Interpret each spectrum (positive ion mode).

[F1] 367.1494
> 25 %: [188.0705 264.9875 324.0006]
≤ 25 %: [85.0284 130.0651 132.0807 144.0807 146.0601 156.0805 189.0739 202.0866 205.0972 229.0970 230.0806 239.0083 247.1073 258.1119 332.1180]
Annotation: Neutral losses: C6H10O5 to 205.0972. Tentatively Tryptophan 2-C-mannoside, NC(Cc1c(C2OC(CO)C(O)C(O)C2O)[nH]c2ccccc12)C(=O)O (C17H22N2O7, [M+H]+). Estimated probability 0.54. Observed at 0.5 min.
Chance of each structure for C17H22N2O7 [M+H]+: Tryptophan 2-C-mannoside, NC(Cc1c(C2OC(CO)C(O)C(O)C2O)[nH]c2ccccc12)C(=O)O (54%); 1-beta-D-Glucopyranosyl-L-tryptophan, NC(Cc1cn(C2OC(CO)C(O)C(O)C2O)c2ccccc12)C(=O)O (17%); other (29%)

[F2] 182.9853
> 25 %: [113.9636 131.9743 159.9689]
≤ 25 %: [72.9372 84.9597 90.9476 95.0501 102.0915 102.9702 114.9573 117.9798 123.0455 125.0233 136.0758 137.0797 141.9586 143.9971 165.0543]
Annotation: Reads as inorganic or metal-containing ion. Estimated probability 0.80. Observed at 0.6 min.

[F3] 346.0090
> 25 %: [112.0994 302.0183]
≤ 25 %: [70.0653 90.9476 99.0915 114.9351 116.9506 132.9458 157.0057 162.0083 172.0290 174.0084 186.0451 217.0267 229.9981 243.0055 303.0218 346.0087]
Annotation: Neutral losses: CO2 to 302.0183. Low-mass fragments fit 99.0915 C5H11N2+, 70.0653 C4H8N+. Possible markers: 70.0653 (proline immonium). Observed at 0.6 min.

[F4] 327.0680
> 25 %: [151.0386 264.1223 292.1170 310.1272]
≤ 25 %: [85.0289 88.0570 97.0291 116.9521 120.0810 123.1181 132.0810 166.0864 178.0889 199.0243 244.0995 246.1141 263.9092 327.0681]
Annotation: Low-mass fragments fit 120.0810 C8H10N+. Possible markers: 120.0810 (phenylalanine immonium). Observed at 0.6 min.

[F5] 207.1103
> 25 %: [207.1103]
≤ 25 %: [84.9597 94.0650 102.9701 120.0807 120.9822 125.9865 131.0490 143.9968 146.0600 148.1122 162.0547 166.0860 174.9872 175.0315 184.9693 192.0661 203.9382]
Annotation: Ion formula probably C9H16N2NaO2+. Another ion of the same compound would help confirm this. Observed at 0.6 min.

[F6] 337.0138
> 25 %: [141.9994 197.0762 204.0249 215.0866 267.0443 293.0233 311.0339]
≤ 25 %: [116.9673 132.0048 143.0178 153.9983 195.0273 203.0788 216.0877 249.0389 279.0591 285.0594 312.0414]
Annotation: Neutral losses: CO2 to 293.0233. Observed at 0.6 min.

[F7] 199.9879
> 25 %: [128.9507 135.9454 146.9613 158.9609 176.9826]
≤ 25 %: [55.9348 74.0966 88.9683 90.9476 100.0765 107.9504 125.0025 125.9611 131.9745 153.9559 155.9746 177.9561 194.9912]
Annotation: Reads as inorganic or metal-containing ion. Estimated probability 0.80. Observed at 0.6 min.

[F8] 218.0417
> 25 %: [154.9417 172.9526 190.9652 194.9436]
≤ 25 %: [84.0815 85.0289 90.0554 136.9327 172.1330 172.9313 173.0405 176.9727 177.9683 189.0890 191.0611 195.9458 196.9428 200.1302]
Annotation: Ion formula C9H9NNaO4+; adduct and structure open. Another ion of the same compound would help confirm this. Some main peaks are unassigned, so the spectrum may be mixed. Observed at 0.6 min.

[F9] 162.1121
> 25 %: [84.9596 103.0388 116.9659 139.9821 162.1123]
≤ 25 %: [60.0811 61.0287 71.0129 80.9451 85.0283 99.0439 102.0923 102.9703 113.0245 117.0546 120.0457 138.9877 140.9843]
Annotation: Neutral losses: C2H7N to 117.0546, C3H9N to 103.0388. Ion formula C7H16NO3+; adduct and structure open. Observed at 0.6 min.

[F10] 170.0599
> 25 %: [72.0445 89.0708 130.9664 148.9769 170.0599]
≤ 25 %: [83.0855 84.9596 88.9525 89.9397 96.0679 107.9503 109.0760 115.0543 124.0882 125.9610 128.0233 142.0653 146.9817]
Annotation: Neutral losses: CO to 142.0653. Ion formula probably C11H8NO+. Another ion of the same compound would help confirm this. Some main peaks are unassigned, so the spectrum may be mixed. Observed at 0.7 min.

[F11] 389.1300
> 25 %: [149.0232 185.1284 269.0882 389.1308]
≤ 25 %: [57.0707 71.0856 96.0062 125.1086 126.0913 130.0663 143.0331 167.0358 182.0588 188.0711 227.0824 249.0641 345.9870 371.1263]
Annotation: Ion formula probably C17H22N2NaO7+. Estimated probability 0.59. Observed at 0.7 min.
Chance of each structure for C17H22N2O7 [M+Na]+: O=CC(NC(Cc1c[nH]c2ccccc12)C(=O)O)C(O)C(O)C(O)CO (in silico) (18%); other (82%)

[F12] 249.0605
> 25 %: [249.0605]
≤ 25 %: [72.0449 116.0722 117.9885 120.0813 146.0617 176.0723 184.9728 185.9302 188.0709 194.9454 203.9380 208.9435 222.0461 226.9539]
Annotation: Low-mass fragments fit 72.0449 C3H6NO+. Observed at 0.7 min.

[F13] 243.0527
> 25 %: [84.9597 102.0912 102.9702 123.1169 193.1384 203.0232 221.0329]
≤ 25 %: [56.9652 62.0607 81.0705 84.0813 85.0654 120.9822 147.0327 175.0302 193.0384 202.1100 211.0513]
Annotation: Low-mass fragments fit 85.0654 C5H9O+, 84.0813 C5H10N+, 81.0705 C6H9+, 62.0607 C2H8NO+. Observed at 0.7 min.

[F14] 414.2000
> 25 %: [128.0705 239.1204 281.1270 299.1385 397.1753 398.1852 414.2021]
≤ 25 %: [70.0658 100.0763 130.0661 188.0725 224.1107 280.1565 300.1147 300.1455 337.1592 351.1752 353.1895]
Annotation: Neutral losses: NH3 to 397.1753. Low-mass fragments fit 130.0661 C9H8N+, 100.0763 C5H10NO+, 70.0658 C4H8N+. Observed at 0.7 min.

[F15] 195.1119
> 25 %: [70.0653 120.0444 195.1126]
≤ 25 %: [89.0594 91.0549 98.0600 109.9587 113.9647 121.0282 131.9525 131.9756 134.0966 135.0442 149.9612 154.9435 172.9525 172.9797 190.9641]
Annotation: Likely formula C10H14N2O2 ([M+H]+, ion C10H15N2O2+). Estimated probability 0.82. Observed at 0.7 min.
Chance of each structure for C10H14N2O2 [M+H]+: O=C1C2CCCN2C(=O)C2CCCN12 (48%); C=CCC1NC(=O)C2CCCN2C1=O (3%); other (49%)

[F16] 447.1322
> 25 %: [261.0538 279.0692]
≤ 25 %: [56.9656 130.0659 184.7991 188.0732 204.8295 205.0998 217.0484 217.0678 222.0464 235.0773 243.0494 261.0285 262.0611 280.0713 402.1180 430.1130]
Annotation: Tentative formulas, best first: C20H23N4O6S+ 0.12. Observed at 0.7 min.

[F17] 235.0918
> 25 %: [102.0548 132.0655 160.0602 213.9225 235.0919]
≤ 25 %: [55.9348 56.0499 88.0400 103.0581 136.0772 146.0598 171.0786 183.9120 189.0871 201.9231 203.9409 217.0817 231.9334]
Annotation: Neutral losses: H2O to 217.0817, CH2O2 to 189.0871, C2H5NO2 to 160.0602. [M+H]+ of C8H14N2O6, probably Ethylenediaminetriacetic acid, O=C(O)CNCCN(CC(=O)O)CC(=O)O. Likely class: Carboxylic acids and derivatives. Estimated probability 0.71. Observed at 0.7 min.
Chance of each structure for C8H14N2O6 [M+H]+: Ethylenediaminetriacetic acid, O=C(O)CNCCN(CC(=O)O)CC(=O)O (71%); other (29%)

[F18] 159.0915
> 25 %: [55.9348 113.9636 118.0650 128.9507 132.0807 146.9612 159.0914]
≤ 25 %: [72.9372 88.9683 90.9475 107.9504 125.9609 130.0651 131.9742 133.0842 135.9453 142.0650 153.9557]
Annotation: Neutral losses: NH3 to 142.0650, HCN to 132.0807. Ion formula C10H11N2+; adduct and structure open. Some main peaks are unassigned, so the spectrum may be mixed. Observed at 0.7 min.

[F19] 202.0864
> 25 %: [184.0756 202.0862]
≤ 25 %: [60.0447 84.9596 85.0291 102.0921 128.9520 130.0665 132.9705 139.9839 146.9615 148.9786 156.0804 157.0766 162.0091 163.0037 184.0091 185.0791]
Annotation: Neutral losses: H2O to 184.0756, CH2O2 to 156.0804. Low-mass fragments fit 156.0804 C11H10N+. Tentative formulas, best first: C12H12NO2+ 0.96. The first would be C12H11NO2 as [M+H]+. Observed at 0.8 min.

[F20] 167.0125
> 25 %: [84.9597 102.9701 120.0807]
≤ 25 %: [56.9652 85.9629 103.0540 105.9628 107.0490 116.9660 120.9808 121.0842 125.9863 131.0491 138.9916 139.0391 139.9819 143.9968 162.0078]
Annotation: Probably not a sample metabolite as such: calcium adduct ion, CaC5H7N2O2+. Estimated probability 0.86. Observed at 0.8 min.

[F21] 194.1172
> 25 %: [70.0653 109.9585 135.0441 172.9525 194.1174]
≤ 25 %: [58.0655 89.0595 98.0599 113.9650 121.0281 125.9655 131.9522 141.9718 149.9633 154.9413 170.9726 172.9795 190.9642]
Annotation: Neutral losses: C3H9N to 135.0441. Ion formula probably C11H16NO2+. Observed at 0.8 min.

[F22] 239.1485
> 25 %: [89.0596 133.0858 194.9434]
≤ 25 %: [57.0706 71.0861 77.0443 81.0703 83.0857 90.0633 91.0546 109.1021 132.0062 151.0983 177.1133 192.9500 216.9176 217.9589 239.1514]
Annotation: [M+H]+ of C10H22O6, probably pentaethylene glycol, OCCOCCOCCOCCOCCO. Likely class: Organooxygen compounds. Estimated probability 0.74. Observed at 0.8 min.
Chance of each structure for C10H22O6 [M+H]+: pentaethylene glycol, OCCOCCOCCOCCOCCO (74%); other (26%)

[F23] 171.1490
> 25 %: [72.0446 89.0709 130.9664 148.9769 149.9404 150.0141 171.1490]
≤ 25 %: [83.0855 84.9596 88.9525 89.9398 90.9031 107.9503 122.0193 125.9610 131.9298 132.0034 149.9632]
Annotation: Ion formula probably C9H19N2O+. A better scan would help confirm this. Some main peaks are unassigned, so the spectrum may be mixed. Observed at 0.8 min.

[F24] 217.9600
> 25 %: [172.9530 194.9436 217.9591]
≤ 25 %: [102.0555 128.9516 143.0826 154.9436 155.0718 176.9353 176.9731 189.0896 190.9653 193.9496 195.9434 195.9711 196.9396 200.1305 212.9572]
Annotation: Reads as inorganic or metal-containing ion. Estimated probability 0.80. Observed at 0.9 min.

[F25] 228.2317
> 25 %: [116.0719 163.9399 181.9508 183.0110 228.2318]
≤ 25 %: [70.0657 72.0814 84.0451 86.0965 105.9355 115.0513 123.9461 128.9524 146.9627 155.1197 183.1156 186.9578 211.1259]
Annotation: Ion formula probably C14H30NO+. A better scan would help confirm this. Some main peaks are unassigned, so the spectrum may be mixed. Observed at 0.9 min.

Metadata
Organism or sample type: Homo sapiens
Instrument: Q Exactive
Study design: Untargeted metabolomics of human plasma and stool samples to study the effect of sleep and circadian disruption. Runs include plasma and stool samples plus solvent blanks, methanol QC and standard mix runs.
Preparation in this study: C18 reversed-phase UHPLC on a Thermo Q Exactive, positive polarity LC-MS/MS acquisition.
Material: blood plasma
Method: C18 RP-UHPLC, positive mode, Q Exactive
Title: ONR HumanStudy
Accession: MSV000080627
